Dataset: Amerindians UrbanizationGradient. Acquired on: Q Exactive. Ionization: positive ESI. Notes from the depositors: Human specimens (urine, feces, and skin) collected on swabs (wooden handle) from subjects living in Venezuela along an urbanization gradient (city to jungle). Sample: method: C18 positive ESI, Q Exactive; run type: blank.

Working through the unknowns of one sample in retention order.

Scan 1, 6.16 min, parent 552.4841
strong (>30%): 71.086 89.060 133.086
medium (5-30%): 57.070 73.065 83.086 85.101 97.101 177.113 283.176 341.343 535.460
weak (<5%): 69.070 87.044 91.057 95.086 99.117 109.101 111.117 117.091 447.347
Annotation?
Mass differences fit NH3 to 535.460. Main product ions: 535.460 C30H63O7+, 85.101 C6H13+, 71.086 C5H11+, 57.070 C4H9+. [M+NH4]+ of C30H62O7; a weak lead is CCCCCCCCCCCCCCCCCCOCCOCCOCCOCCOCCOCCO or something close to it. Likely class: Organooxygen compounds. Estimated probability 0.67.
Possible structures for C30H62O7 [M+NH4]+ (probability): CCCCCCCCCCCCCCCCCCOCCOCCOCCOCCOCCOCCO: 0.67 | other: 0.33

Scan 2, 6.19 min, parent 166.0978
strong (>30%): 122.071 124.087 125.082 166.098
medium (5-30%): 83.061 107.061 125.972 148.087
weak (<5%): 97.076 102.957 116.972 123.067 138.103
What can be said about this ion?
Mass differences fit C2H2O to 124.087. Assigned ions: 124.087 C6H10N3+, 122.071 C6H8N3+, 83.061 C4H7N2+. Likely formula C8H11N3O ([M+H]+, ion C8H12N3O+). Estimated probability 0.88.
Possible structures for C8H11N3O [M+H]+ (probability): N-[(2-methylpyrimidin-4-yl)methyl]acetamide, CC(=O)NCc1ccnc(C)n1: 0.05 | CC(=O)Cc1cnc(C)nc1N (in silico): 0.05 | Cc1ncc(CCC=O)c(N)n1 (in silico): 0.03 | other: 0.87

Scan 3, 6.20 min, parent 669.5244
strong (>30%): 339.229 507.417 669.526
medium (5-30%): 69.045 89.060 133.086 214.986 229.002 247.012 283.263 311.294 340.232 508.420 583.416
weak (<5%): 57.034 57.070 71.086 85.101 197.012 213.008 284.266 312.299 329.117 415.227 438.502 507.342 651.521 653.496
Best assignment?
By mass alone: 89.060 C4H9O2+, 69.045 C3H5N2+. Formula: undetermined. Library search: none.

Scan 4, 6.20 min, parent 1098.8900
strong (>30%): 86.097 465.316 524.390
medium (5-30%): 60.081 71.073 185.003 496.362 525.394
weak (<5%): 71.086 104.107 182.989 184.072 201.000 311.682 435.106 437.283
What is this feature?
Ion formula probably C68H116N5O6+. This ion alone may not settle the call. Estimated probability 0.84.

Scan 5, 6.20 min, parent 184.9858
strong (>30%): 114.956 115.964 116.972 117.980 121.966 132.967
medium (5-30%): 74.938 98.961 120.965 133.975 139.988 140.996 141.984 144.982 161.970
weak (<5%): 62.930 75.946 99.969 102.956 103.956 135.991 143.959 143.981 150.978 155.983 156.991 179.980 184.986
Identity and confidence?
Reads as inorganic or metal-containing ion. Estimated probability 0.80.

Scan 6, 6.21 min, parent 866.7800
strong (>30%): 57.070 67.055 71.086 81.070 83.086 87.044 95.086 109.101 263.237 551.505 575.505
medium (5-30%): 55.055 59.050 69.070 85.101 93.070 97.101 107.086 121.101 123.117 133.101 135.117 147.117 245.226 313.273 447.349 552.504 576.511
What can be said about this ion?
Assigned ions: 551.505 C35H67O4+, 95.086 C7H11+, 81.070 C6H9+. Composition C53H104NO7+; not identified further. Estimated probability 0.99.

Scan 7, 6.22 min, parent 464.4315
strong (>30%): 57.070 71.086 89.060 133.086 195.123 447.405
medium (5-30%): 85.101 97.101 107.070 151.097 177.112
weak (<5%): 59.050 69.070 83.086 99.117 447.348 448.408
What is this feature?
Mass differences fit NH3 to 447.405. Fragment formulas: 195.123 C8H19O5+, 71.086 C5H11+. [M+NH4]+ of C26H54O5; a weak lead is 2-[2-[2-(2-octadecoxyethoxy)ethoxy]ethoxy]ethanol, CCCCCCCCCCCCCCCCCCOCCOCCOCCOCCO or something close to it. Estimated probability 0.67.
Possible structures for C26H54O5 [M+NH4]+ (probability): 2-[2-[2-(2-octadecoxyethoxy)ethoxy]ethoxy]ethanol, CCCCCCCCCCCCCCCCCCOCCOCCOCCOCCO: 0.67 | other: 0.33

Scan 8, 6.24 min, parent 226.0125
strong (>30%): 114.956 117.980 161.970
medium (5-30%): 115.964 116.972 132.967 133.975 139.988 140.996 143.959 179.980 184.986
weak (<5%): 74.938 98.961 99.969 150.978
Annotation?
Reads as inorganic or metal-containing ion. Estimated probability 0.80.

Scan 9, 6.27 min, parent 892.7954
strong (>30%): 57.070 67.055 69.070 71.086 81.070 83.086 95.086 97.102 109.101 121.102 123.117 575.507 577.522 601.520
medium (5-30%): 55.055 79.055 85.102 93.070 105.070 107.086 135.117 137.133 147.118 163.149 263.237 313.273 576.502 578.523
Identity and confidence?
Main product ions: 95.086 C7H11+, 81.070 C6H9+. [M+NH4]+ of C55H102O7; a weak lead is CCCCCC=CCC=CCCCCCCCC(=O)OCC(CO)OC(=O)CCCCCCCC(CCCCCCCCC)OC(=O)CCCCCCCCCCCCCCC or something close to it. Estimated probability 0.51.

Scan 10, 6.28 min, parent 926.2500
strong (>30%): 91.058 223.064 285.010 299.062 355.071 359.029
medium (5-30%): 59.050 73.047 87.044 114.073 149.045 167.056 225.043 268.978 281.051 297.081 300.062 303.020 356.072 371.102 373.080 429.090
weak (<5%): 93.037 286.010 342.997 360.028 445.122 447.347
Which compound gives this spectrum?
Reads as siloxane background ion. Estimated probability 0.95.

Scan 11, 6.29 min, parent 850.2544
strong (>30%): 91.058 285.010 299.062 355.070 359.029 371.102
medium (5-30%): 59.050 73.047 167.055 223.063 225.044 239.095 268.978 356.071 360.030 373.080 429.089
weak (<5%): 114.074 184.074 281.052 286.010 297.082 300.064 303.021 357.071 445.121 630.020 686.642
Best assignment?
Reads as siloxane background ion. Estimated probability 0.95.

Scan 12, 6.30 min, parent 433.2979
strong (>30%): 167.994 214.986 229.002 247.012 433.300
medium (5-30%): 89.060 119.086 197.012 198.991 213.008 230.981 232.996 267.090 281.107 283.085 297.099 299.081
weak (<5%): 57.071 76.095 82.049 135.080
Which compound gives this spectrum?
By mass alone: 119.086 C9H11+, 89.060 C4H9O2+. Formula: undetermined. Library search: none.

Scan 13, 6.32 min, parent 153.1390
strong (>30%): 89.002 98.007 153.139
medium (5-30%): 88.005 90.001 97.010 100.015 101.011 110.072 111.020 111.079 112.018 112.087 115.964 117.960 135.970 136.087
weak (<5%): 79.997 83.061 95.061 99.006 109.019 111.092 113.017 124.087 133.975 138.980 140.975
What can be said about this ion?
Mass differences fit C3H6 to 111.092. Ion formula probably C9H17N2+. This ion alone may not settle the call. Much of the strong signal is not assigned to this ion.

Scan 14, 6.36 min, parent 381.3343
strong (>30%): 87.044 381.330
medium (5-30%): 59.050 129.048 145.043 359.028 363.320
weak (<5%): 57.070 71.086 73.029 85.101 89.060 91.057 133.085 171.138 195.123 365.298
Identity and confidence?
Formula candidates: C24H45O3+ (56% of fragment height). Under C24H45O3+: fragment formulas: 87.044 C4H7O2+, 59.050 C3H7O+. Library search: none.

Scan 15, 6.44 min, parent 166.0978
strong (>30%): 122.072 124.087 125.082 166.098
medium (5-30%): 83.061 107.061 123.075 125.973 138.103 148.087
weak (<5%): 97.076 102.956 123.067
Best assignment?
Mass differences fit C2H2O to 124.087. Assigned ions: 148.087 C8H10N3+, 124.087 C6H10N3+, 122.072 C6H8N3+, 83.061 C4H7N2+. Likely formula C8H11N3O ([M+H]+, ion C8H12N3O+). Estimated probability 0.88.
Possible structures for C8H11N3O [M+H]+ (probability): N-[(2-methylpyrimidin-4-yl)methyl]acetamide, CC(=O)NCc1ccnc(C)n1: 0.05 | CC(=O)Cc1cnc(C)nc1N (in silico): 0.05 | Cc1ncc(CCC=O)c(N)n1 (in silico): 0.03 | other: 0.87

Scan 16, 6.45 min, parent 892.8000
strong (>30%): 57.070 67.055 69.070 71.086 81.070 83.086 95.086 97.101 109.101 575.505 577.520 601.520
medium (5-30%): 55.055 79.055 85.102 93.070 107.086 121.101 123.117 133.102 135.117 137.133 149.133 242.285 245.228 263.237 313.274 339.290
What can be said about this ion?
Peaks explained: 575.505 C37H67O4+, 95.086 C7H11+, 81.070 C6H9+. [M+NH4]+ of C55H102O7; a weak lead is CCCCCC=CCC=CCCCCCCCC(=O)OCC(CO)OC(=O)CCCCCCCC(CCCCCCCCC)OC(=O)CCCCCCCCCCCCCCC or something close to it. Estimated probability 0.51.

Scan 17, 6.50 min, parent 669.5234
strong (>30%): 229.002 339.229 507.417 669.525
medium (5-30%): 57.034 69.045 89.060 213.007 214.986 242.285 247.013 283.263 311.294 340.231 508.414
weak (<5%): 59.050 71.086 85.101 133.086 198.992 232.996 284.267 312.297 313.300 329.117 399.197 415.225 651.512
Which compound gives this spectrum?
By mass alone: 89.060 C4H9O2+, 69.045 C3H5N2+, 57.034 C3H5O+. Formula: undetermined. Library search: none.

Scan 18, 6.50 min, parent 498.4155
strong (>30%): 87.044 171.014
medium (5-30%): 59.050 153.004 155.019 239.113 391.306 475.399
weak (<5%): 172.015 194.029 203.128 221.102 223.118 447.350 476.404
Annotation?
By mass alone: 87.044 C4H7O2+, 59.050 C3H7O+. Formula: undetermined. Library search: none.

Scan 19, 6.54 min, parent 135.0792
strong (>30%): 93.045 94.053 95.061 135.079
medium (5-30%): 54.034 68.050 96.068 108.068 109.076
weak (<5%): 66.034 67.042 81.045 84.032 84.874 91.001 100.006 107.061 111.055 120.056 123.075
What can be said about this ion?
Mass differences fit HCN to 108.068. By mass alone: 95.061 C5H7N2+, 68.050 C4H6N+. Formula: undetermined. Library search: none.
